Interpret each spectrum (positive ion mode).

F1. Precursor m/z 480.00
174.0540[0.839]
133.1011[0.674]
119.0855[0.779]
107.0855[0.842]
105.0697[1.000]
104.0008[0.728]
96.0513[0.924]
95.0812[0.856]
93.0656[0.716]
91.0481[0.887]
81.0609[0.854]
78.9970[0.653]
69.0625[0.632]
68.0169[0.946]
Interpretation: Fragments with one fitting formula: 133.1011 C10H13+, 119.0855 C9H11+, 107.0855 C8H11+, 105.0697 C8H9+. Elutes at 16.2 min.

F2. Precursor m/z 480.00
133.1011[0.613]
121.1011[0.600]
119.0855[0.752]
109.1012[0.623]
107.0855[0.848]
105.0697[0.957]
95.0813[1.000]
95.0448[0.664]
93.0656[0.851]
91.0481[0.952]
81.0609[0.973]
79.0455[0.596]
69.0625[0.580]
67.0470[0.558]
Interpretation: Fragments with one fitting formula: 133.1011 C10H13+, 121.1011 C9H13+, 119.0855 C9H11+, 109.1012 C8H13+, 107.0855 C8H11+, 105.0697 C8H9+. Elutes at 16.1 min.

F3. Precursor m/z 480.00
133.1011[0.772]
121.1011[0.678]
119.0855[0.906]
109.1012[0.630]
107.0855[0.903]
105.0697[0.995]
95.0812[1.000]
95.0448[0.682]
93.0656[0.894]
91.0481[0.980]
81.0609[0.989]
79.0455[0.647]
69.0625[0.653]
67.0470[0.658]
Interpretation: Fragments with one fitting formula: 133.1011 C10H13+, 121.1011 C9H13+, 119.0855 C9H11+, 109.1012 C8H13+, 107.0855 C8H11+, 105.0697 C8H9+. Elutes at 16.1 min.

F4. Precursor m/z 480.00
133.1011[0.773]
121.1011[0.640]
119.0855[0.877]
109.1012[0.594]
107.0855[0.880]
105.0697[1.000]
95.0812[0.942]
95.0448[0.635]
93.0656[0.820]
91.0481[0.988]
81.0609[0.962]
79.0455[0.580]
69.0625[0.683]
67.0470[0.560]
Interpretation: Fragments with one fitting formula: 133.1011 C10H13+, 121.1011 C9H13+, 119.0855 C9H11+, 109.1012 C8H13+, 107.0855 C8H11+, 105.0697 C8H9+. Elutes at 16.2 min.

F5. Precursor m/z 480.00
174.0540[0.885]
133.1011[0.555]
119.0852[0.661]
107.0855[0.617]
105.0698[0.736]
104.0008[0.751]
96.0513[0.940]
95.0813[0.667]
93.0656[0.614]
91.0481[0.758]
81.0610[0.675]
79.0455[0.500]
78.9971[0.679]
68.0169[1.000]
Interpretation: Fragments with one fitting formula: 133.1011 C10H13+, 119.0852 C9H11+, 107.0855 C8H11+, 105.0698 C8H9+. Elutes at 16.2 min.

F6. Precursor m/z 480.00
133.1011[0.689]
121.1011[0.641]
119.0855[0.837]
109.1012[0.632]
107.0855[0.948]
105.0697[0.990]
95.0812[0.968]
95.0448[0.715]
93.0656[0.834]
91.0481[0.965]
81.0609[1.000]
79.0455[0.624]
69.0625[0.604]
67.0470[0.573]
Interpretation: Fragments with one fitting formula: 133.1011 C10H13+, 121.1011 C9H13+, 119.0855 C9H11+, 109.1012 C8H13+, 107.0855 C8H11+, 105.0697 C8H9+. Elutes at 16.1 min.

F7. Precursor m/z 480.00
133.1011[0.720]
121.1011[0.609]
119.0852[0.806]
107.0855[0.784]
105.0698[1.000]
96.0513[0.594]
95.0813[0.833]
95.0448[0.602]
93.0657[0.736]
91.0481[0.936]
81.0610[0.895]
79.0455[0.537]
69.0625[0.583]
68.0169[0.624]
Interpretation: Fragments with one fitting formula: 133.1011 C10H13+, 121.1011 C9H13+, 119.0852 C9H11+, 107.0855 C8H11+, 105.0698 C8H9+. Elutes at 16.2 min.

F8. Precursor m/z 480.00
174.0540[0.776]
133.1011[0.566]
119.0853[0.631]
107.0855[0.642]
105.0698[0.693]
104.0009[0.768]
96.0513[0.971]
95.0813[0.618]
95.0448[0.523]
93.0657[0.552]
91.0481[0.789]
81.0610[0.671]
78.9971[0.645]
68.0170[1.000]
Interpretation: Fragments with one fitting formula: 133.1011 C10H13+, 119.0853 C9H11+, 107.0855 C8H11+, 105.0698 C8H9+. Elutes at 16.2 min.

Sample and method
Organism listed for the study: Water
Method: in-house method, reversed-phase LC-HRMS
Material: river water passive sampler extract
MassIVE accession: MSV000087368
